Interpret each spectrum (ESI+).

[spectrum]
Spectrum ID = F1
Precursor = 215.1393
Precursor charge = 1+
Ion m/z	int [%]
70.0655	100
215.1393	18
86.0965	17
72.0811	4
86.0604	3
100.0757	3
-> [M+H]+ of C10H18N2O3; probably H-Pro-Val-OH, CC(C)C(NC(=O)C1CCCN1)C(=O)O or a near isomer. Class: Carboxylic acids and derivatives. tR 0.8 min.
Peak assignments: 70.0655 C4H8N+; 72.0811 C4H10N+; 86.0965 C5H12N+; 215.1393 C10H19N2O3+ (precursor)
Candidates for C10H18N2O3 [M+H]+, with the chance of each: H-Pro-Val-OH, CC(C)C(NC(=O)C1CCCN1)C(=O)O, p=0.76; not listed, p=0.24

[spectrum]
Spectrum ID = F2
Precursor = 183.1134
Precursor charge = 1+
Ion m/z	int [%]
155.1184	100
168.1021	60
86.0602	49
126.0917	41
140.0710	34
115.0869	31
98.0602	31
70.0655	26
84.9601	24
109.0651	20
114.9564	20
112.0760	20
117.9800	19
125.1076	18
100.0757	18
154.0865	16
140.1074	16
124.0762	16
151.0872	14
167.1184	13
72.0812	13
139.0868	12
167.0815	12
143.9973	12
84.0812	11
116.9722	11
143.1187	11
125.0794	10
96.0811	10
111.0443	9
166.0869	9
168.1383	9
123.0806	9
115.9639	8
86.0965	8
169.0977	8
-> Tentative composition C9H15N2O2+. A better scan would help confirm this. tR 0.8 min.
Peak assignments: 70.0655 C4H8N+; 72.0812 C4H10N+; 84.0812 C5H10N+ loss of C4H5NO2; 86.0602 C4H8NO+ loss of C5H7NO; 86.0965 C5H12N+ loss of C4H3NO2; 96.0811 C6H10N+ loss of C3H5NO2; 98.0602 C5H8NO+ loss of C4H7NO; 100.0757 C5H10NO+ loss of C4H5NO; 109.0651 C7H9O+ loss of C2H6N2O; 111.0443 C6H7O2+ loss of C3H8N2; 112.0760 C6H10NO+ loss of C3H5NO; 115.0869 C5H11N2O+ loss of C4H4O; 123.0806 C8H11O+ loss of CH4N2O; 124.0762 C7H10NO+ loss of C2H5NO; 125.1076 C7H13N2+ loss of C2H2O2; 126.0917 C7H12NO+ loss of C2H3NO; 139.0868 C7H11N2O+ loss of C2H4O; 140.0710 C7H10NO2+ loss of C2H5N; 140.1074 C8H14NO+ loss of HNCO; 151.0872 C8H11N2O+ loss of CH4O; 154.0865 C8H12NO2+ loss of CH3N; 155.1184 C8H15N2O+ loss of CO; 166.0869 C9H12NO2+ loss of NH3; 167.0815 C8H11N2O2+ loss of CH4; 169.0977 C8H13N2O2+ loss of CH2

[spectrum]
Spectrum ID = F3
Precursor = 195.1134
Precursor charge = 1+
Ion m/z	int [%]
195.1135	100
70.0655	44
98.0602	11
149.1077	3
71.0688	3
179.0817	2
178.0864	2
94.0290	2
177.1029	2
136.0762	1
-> Tentatively O=C1C2CCCN2C(=O)C2CCCN12 or a related isomer (C10H14N2O2, [M+H]+). tR 0.8 min.
Peak assignments: 70.0655 C4H8N+; 98.0602 C5H8NO+ loss of C5H7NO; 149.1077 C9H13N2+ loss of CH2O2; 178.0864 C10H12NO2+ loss of NH3; 179.0817 C9H11N2O2+ loss of CH4; 195.1135 C10H15N2O2+ (precursor)
Candidates for C10H14N2O2 [M+H]+, with the chance of each: O=C1C2CCCN2C(=O)C2CCCN12, p=0.54; C=CCC1NC(=O)C2CCCN2C1=O, p=0.03; not listed, p=0.43

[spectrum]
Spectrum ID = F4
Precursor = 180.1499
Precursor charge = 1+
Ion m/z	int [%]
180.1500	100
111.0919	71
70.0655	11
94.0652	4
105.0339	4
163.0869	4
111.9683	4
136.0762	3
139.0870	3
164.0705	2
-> The ion is C10H18N3+. A better scan would help confirm this. tR 0.9 min.
Peak assignments: 70.0655 C4H8N+; 94.0652 C6H8N+ loss of C4H10N2; 111.0919 C6H11N2+ loss of C4H7N; 180.1500 C10H18N3+ (precursor)

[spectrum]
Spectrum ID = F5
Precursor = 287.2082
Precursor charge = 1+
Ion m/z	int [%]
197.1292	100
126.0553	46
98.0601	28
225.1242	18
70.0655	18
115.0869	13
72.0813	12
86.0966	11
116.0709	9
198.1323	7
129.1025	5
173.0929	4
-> Tentative composition C13H27N4O3+. tR 0.9 min.
Peak assignments: 70.0655 C4H8N+; 72.0813 C4H10N+; 86.0966 C5H12N+; 98.0601 C5H8NO+; 115.0869 C5H11N2O+; 116.0709 C5H10NO2+; 126.0553 C6H8NO2+; 129.1025 C6H13N2O+; 173.0929 C7H13N2O3+; 197.1292 C10H17N2O2+ loss of C3H10N2O

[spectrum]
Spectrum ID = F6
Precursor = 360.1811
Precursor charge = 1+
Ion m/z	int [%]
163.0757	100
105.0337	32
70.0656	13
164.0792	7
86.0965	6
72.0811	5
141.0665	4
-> Tentatively Di(propylene glycol) dibenzoate, CC(COCC(C)OC(=O)c1ccccc1)OC(=O)c1ccccc1 (C20H22O5, [M+NH4]+). Class: Benzene and substituted derivatives. tR 0.9 min.
Peak assignments: 105.0337 C7H5O+; 163.0757 C10H11O2+
Candidates for C20H22O5 [M+NH4]+, with the chance of each: Di(propylene glycol) dibenzoate, CC(COCC(C)OC(=O)c1ccccc1)OC(=O)c1ccccc1, p=0.61; 2-(2-benzoyloxypropoxy)propyl benzoate, CC(COC(=O)c1ccccc1)OCC(C)OC(=O)c1ccccc1, p=0.14; 2-(1-benzoyloxypropan-2-yloxy)propyl benzoate, CC(COC(=O)c1ccccc1)OC(C)COC(=O)c1ccccc1, p=0.06; 3-(3-benzoyloxypropoxy)propyl benzoate, O=C(OCCCOCCCOC(=O)c1ccccc1)c1ccccc1, p=0.04; not listed, p=0.15

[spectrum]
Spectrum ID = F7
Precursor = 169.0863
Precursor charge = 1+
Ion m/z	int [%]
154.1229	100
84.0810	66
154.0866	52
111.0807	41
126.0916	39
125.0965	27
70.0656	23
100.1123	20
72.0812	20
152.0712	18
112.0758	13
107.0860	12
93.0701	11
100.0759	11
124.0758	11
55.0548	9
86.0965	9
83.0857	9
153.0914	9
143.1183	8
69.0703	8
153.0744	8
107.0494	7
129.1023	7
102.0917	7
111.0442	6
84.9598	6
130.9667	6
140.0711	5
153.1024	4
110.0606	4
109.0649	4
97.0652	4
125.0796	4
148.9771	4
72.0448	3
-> Precursor loses CO2 to 125.0965. By mass alone: 153.0914 C9H13O2+, 125.0965 C8H13O+, 124.0758 C7H10NO+, 112.0758 C6H10NO+, 111.0807 C7H11O+, 111.0442 C6H7O2+, 107.0860 C8H11+, 107.0494 C7H7O+, 100.0759 C5H10NO+, 93.0701 C7H9+, 83.0857 C6H11+, 69.0703 C5H9+, 55.0548 C4H7+. tR 0.9 min.

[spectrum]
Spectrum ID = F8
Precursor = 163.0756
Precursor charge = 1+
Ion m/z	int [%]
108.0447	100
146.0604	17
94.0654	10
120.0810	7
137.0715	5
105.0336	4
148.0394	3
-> Tentative composition C10H11O2+. A better scan would help confirm this. Some main peaks are unassigned, so the spectrum may be mixed. tR 0.9 min.

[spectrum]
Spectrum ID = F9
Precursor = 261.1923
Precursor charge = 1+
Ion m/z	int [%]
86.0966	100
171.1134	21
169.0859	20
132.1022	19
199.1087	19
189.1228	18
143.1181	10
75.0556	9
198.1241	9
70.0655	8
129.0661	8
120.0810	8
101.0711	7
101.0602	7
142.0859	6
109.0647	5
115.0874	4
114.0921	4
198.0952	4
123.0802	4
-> Tentative composition C11H25N4O3+. tR 0.9 min.
Peak assignments: 70.0655 C4H8N+; 75.0556 C2H7N2O+; 86.0966 C5H12N+; 101.0602 C5H9O2+; 101.0711 C4H9N2O+; 109.0647 C7H9O+; 114.0921 C6H12NO+; 115.0874 C5H11N2O+; 120.0810 C8H10N+; 129.0661 C5H9N2O2+; 132.1022 C6H14NO2+; 142.0859 C7H12NO2+; 143.1181 C7H15N2O+; 171.1134 C8H15N2O2+ loss of C3H10N2O; 198.1241 C9H16N3O2+ loss of C2H9NO

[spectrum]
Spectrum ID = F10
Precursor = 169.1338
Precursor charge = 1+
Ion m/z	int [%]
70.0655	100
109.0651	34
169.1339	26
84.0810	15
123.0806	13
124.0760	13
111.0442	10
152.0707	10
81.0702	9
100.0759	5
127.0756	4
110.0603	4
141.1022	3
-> Likely formula C9H16N2O ([M+H]+, ion C9H17N2O+). tR 1.0 min.
Peak assignments: 70.0655 C4H8N+ loss of C5H9NO; 81.0702 C6H9+ loss of C3H8N2O; 84.0810 C5H10N+ loss of C4H7NO; 100.0759 C5H10NO+ loss of C4H7N; 109.0651 C7H9O+ loss of C2H8N2; 123.0806 C8H11O+ loss of CH6N2; 124.0760 C7H10NO+ loss of C2H7N; 169.1339 C9H17N2O+ (precursor)

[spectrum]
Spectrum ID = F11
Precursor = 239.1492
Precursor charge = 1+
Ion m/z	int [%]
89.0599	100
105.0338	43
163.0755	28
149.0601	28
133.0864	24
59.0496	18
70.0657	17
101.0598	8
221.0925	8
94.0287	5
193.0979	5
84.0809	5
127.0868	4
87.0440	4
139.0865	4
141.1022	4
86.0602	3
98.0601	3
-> By mass alone: 133.0864 C6H13O3+, 94.0287 C5H4NO+, 89.0599 C4H9O2+, 70.0657 C4H8N+, 59.0496 C3H7O+. Often a marker: 133.0864 (polyethylene glycol unit), 89.0599 (polyethylene glycol unit), 70.0657 (proline immonium); isomers are possible. tR 1.0 min.

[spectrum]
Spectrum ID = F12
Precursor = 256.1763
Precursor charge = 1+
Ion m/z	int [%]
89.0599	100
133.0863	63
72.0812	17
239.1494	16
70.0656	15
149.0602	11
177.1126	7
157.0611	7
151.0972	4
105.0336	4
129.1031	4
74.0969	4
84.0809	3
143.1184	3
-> Tentatively pentaethylene glycol, OCCOCCOCCOCCOCCO (C10H22O6, [M+NH4]+). Class: Organooxygen compounds. tR 1.0 min.
Peak assignments: 89.0599 C4H9O2+; 105.0336 C7H5O+; 133.0863 C6H13O3+; 151.0972 C6H15O4+; 177.1126 C8H17O4+ loss of C2H9NO2; 239.1494 C10H23O6+ loss of NH3
Candidates for C10H22O6 [M+NH4]+, with the chance of each: pentaethylene glycol, OCCOCCOCCOCCOCCO, p=0.57; not listed, p=0.43

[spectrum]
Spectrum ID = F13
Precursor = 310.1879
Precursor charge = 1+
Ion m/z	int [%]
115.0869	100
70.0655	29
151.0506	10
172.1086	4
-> Tentative composition C14H24N5O3+. This ion alone may not settle the call. tR 1.0 min.
Peak assignments: 70.0655 C4H8N+; 115.0869 C5H11N2O+; 151.0506 C7H7N2O2+

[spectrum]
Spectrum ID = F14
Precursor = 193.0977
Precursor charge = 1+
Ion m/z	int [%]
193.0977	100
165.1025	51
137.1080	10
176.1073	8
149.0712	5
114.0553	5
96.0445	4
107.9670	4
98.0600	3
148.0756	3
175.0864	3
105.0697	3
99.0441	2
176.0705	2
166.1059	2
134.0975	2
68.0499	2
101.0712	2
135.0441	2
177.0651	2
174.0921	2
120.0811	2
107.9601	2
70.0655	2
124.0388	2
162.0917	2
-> Tentative composition C10H13N2O2+. tR 1.1 min.
Peak assignments: 68.0499 C4H6N+; 96.0445 C5H6NO+ loss of C5H7NO; 98.0600 C5H8NO+ loss of C5H5NO; 99.0441 C5H7O2+ loss of C5H6N2; 101.0712 C4H9N2O+ loss of C6H4O; 105.0697 C8H9+ loss of C2H4N2O2; 114.0553 C5H8NO2+ loss of C5H5N; 134.0975 C9H12N+ loss of CHNO2; 135.0441 C8H7O2+ loss of C2H6N2; 137.1080 C8H13N2+ loss of C2O2; 148.0756 C9H10NO+ loss of CH3NO; 149.0712 C8H9N2O+ loss of C2H4O; 165.1025 C9H13N2O+ loss of CO; 175.0864 C10H11N2O+ loss of H2O; 176.0705 C10H10NO2+ loss of NH3; 193.0977 C10H13N2O2+ (precursor)
Candidates, with the chance of each: O=C1C2CCCN2C(=O)C2=CCCN12 as [M+H]+ (in silico), p=0.13; Pelopurin A, O=C1C2CCCN2C(=O)C2(O)CCCN12 as [M+H-H2O]+, p=0.04; not listed, p=0.83

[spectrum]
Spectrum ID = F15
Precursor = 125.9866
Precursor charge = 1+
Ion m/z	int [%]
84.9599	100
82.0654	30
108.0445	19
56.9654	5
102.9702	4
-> Probably not a sample metabolite as such: calcium adduct ion, CaC3H4NO2+. tR 1.2 min.

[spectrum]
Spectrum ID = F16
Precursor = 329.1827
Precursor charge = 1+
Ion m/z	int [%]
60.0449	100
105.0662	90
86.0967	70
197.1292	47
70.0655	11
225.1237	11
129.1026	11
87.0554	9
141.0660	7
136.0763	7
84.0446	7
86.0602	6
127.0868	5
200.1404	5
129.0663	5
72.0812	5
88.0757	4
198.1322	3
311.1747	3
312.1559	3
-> Likely formula C14H24N4O5 ([M+H]+, ion C14H25N4O5+). tR 1.2 min.
Peak assignments: 60.0449 C2H6NO+; 70.0655 C4H8N+; 72.0812 C4H10N+; 84.0446 C4H6NO+; 86.0602 C4H8NO+; 86.0967 C5H12N+; 87.0554 C3H7N2O+; 105.0662 C3H9N2O2+; 127.0868 C6H11N2O+; 129.0663 C5H9N2O2+; 129.1026 C6H13N2O+; 136.0763 C8H10NO+; 141.0660 C6H9N2O2+; 197.1292 C10H17N2O2+; 200.1404 C9H18N3O2+; 225.1237 C11H17N2O3+
Candidates for C14H24N4O5 [M+H]+, with the chance of each: CC(C)CC(NC(=O)C1CCC(=O)N1)C(=O)NC(CO)C(N)=O (in silico), p=0.10; not listed, p=0.90

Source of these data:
Source: Homo sapiens
MS platform: Q Exactive
Preparation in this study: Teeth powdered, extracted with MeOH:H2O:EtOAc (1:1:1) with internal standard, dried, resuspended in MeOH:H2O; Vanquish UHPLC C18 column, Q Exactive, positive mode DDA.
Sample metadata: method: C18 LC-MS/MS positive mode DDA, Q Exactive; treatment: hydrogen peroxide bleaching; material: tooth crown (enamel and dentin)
Project: phase 3 300 human teeth samples
